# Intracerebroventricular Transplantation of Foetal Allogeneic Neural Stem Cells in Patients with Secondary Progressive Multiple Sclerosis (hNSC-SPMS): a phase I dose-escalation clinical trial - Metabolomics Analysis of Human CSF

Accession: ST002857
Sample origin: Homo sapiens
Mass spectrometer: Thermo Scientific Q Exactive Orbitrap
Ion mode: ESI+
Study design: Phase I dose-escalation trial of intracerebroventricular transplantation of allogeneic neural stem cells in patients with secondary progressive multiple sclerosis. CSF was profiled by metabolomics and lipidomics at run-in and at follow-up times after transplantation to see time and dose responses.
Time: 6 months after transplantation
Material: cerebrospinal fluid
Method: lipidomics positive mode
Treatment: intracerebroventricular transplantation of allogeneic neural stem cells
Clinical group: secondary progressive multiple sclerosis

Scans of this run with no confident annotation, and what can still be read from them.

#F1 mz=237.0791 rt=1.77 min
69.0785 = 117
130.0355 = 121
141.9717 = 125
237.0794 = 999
Likely siloxane background ion. A better scan would help confirm this.

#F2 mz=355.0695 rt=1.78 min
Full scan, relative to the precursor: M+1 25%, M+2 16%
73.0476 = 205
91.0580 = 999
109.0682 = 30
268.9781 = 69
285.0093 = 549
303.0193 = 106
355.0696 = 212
Likely siloxane background ion.

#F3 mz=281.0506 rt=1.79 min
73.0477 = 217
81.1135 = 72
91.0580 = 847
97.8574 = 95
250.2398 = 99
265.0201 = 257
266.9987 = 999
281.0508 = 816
Likely siloxane background ion.

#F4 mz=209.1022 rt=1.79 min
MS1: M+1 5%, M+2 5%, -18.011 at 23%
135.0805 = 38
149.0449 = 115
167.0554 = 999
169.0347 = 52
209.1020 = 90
Ion formula probably C8H17O6+.
Structure candidates for C8H16O6 [M+H]+, most likely first: propan-2-yl (2S,3R,4R)-2,3,4,5-tetrahydroxypentanoate, CC(C)OC(=O)C(O)C(O)C(O)CO (19%); other (81%)
Peak assignments: 209.1020 precursor; 167.0554 C5H11O6+ (loss of C3H6); 149.0449 C5H9O5+ (loss of C3H8O)

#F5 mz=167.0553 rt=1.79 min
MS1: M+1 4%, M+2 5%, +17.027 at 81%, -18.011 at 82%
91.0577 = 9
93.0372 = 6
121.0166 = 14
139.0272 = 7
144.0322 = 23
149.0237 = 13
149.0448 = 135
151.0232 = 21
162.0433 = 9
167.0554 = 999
Tentatively Xylonic acid, O=C(O)C(O)C(O)C(O)CO (C5H10O6, [M+H]+).
Structure candidates for C5H10O6 [M+H]+, most likely first: Xylonic acid, O=C(O)C(O)C(O)C(O)CO (70%); other (30%)
Peak assignments: 167.0554 precursor; 149.0448 C5H9O5+ (loss of H2O)

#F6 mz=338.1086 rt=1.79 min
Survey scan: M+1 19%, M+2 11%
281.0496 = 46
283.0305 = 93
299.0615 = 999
Likely siloxane background ion.

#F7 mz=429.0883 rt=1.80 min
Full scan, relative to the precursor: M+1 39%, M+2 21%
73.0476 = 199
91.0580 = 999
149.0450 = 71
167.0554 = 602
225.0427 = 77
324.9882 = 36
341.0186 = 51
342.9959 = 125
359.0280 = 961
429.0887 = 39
Likely siloxane background ion.

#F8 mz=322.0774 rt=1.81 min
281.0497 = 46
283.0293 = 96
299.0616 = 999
Likely siloxane background ion.

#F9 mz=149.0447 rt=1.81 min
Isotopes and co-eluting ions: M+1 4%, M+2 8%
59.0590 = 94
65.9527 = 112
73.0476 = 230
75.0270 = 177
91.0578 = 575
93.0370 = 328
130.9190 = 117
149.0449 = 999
Ion formula probably C5H9O5+. Another ion of the same compound would help confirm this.

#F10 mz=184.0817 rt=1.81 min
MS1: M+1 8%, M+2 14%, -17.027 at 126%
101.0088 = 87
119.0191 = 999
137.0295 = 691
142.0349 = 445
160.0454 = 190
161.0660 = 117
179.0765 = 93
Likely magnesium adduct ion: MgC7H14NO3+.

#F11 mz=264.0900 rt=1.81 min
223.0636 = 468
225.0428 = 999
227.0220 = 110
Likely siloxane background ion.

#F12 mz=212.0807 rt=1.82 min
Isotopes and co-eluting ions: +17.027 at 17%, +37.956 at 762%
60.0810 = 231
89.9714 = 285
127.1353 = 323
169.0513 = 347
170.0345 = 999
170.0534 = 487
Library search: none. No formula scored well. Precursor loses C3H6 to 170.0345.

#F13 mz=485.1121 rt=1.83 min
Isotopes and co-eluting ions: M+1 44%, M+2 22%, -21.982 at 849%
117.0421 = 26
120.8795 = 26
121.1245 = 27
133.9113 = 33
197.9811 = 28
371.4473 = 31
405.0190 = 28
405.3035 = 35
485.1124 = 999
Ion formula probably C23H21F3N2NaO3S+. Another ion of the same compound would help confirm this.

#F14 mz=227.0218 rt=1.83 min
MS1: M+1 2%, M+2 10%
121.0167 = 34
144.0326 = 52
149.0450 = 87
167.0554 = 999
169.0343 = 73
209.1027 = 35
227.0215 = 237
Likely siloxane background ion.

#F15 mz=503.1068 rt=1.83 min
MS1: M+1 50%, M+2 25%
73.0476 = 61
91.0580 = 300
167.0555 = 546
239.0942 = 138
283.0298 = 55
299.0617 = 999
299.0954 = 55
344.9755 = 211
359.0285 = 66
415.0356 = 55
Likely siloxane background ion.
